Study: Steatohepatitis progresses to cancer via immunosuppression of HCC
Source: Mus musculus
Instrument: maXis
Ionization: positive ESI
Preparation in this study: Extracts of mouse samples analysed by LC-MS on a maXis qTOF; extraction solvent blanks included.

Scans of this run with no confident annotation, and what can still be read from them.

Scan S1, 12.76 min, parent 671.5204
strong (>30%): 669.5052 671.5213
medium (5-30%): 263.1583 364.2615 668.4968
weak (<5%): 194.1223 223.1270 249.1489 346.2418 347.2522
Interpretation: Tentative composition C42H71O6+. This scan alone may not settle the call.

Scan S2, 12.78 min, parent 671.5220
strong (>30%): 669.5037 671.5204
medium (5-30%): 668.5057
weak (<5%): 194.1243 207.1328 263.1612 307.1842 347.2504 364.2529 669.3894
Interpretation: Tentative composition C42H71O6+. This scan alone may not settle the call.

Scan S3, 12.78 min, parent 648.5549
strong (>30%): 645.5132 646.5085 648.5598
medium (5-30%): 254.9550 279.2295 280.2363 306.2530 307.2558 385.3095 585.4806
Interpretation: Tentative composition C40H74NO5+. Some main peaks are unassigned, so the spectrum may be mixed.

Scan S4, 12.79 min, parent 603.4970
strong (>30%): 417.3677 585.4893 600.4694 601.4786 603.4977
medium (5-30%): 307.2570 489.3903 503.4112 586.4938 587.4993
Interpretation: Tentative composition C38H67O5+.

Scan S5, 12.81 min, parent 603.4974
strong (>30%): 417.3681 [C28H49O2+] 503.4051 [C32H55O4+] 585.4835 [C38H65O4+] 600.4691 601.4759 603.4955 [C38H67O5+ (precursor)]
medium (5-30%): 125.0963 504.4115 586.4871 587.5013
Interpretation: Tentative composition C38H67O5+.
Structure candidates for C38H66O5 [M+H]+, most likely first: 1-(3-hexadecanoyl-2,4,6-trihydroxyphenyl)hexadecan-1-one, CCCCCCCCCCCCCCCC(=O)c1c(O)cc(O)c(C(=O)CCCCCCCCCCCCCCC)c1O, p=14%; none of these, p=86%

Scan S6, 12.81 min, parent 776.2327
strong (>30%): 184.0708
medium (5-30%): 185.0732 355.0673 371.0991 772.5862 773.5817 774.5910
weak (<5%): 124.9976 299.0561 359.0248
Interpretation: Likely siloxane background ion. This scan alone may not settle the call.

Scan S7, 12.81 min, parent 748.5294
strong (>30%): 184.0714 [C5H15NO4P+] 746.5707 748.5284 [C43H75NO7P+ (precursor)]
medium (5-30%): 101.0694 185.0741 359.2533 [C23H35O3+] 361.2697 [C23H37O3+] 388.2552 [C20H39NO4P+] 744.5825 745.5886
Interpretation: Ion C43H75NO7P+, likely [M+H]+ of C43H74NO7P; structure open.

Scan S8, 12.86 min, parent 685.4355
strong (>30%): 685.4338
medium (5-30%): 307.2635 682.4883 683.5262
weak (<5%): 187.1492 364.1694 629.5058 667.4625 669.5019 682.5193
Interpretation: Formula: undetermined. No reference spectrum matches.

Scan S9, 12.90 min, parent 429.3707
strong (>30%): 165.0897 [C10H13O2+] 429.3707 [C29H49O2+ (precursor)]
medium (5-30%): 163.1102 [C11H15O+] 173.1284 177.0900 [C11H13O2+] 191.1037 [C12H15O2+] 219.1338 427.2963
weak (<5%): 123.1162 [C9H15+] 247.1699
Interpretation: Ion C29H49O2+, likely [M+H]+ of C29H48O2; structure open. Class: Prenol lipids.
Structure candidates for C29H48O2 [M+H]+, most likely first: Cc1c(C)c2c(c(C)c1O)CCC(C)(C=CCC(C)CCCC(C)CCCC(C)C)O2, p=30%; C=C(C)C(CCC(C)CCCC(C)C)CCC1(C)CCc2c(C)c(O)c(C)c(C)c2O1, p=5%; none of these, p=65%

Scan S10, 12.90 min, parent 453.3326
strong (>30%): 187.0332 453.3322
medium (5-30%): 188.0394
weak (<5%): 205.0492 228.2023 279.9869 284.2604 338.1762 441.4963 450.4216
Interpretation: Tentative composition C30H45O3+. This scan alone may not settle the call.

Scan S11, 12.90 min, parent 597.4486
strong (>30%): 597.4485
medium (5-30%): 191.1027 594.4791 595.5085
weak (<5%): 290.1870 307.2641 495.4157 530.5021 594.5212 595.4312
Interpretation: Tentative composition C38H61O5+.

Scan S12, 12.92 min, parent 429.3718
strong (>30%): 165.0900 [C10H13O2+] 429.3719 [C29H49O2+ (precursor)]
medium (5-30%): 163.1102 [C11H15O+] 219.1365 [C14H19O2+]
weak (<5%): 149.0942 [C10H13O+] 166.0920 177.0901 [C11H13O2+] 191.1058 [C12H15O2+] 205.1200 [C13H17O2+] 411.3654
Interpretation: Tentative composition C29H49O2+.

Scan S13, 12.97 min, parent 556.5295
strong (>30%): 556.5275 [C34H70NO4+ (precursor)]
medium (5-30%): 252.2672 [C17H34N+] 270.2726 271.2816 538.5180 [C34H68NO3+] 539.5204 553.4230 554.4351
weak (<5%): 520.5059 [C34H66NO2+] 538.4712
Interpretation: Tentatively the lipid Cer 34:0;O3 (C34H69NO4, [M+H]+).

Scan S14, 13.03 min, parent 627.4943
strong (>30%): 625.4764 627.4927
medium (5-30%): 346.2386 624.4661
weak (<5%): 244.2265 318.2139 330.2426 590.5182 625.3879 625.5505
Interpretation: Tentative composition C40H67O5+. This scan alone may not settle the call.

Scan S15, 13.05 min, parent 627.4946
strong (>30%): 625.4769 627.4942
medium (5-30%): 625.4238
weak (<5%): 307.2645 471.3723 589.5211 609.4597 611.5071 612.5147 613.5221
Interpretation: Tentative composition C40H67O5+. This scan alone may not settle the call.
